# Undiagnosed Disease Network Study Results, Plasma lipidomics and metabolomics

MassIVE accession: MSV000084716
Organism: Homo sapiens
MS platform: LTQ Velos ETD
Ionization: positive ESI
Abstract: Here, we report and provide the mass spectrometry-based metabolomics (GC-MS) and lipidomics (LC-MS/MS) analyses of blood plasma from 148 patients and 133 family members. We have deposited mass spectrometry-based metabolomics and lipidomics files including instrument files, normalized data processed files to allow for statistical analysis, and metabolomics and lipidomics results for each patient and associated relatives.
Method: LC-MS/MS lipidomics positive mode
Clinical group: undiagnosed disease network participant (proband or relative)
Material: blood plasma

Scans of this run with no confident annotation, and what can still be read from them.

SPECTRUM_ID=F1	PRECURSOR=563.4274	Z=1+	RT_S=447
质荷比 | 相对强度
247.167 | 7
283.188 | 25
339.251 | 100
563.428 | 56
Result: Best ion formula, uncertain: C32H60NaO6+. Estimated probability 0.67.
Peaks:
  563.428 = C32H60NaO6+ precursor
  339.251 = C18H36NaO4+
  283.188 = C14H28NaO4+
  247.167 = C14H24NaO2+

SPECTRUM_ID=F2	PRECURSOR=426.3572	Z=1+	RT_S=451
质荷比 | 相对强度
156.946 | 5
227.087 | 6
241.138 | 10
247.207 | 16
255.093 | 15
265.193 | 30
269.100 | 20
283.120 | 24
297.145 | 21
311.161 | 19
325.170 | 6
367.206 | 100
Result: Best ion formula, uncertain: C25H48NO4+. A better scan would help confirm this. Some main peaks are unassigned, so the spectrum may be mixed.

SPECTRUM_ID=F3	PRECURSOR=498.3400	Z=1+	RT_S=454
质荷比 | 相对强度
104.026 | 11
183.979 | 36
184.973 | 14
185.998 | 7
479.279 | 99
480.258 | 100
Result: Best ion formula, uncertain: C27H48NO7+. A better scan would help confirm this. Some main peaks are unassigned, so the spectrum may be mixed.
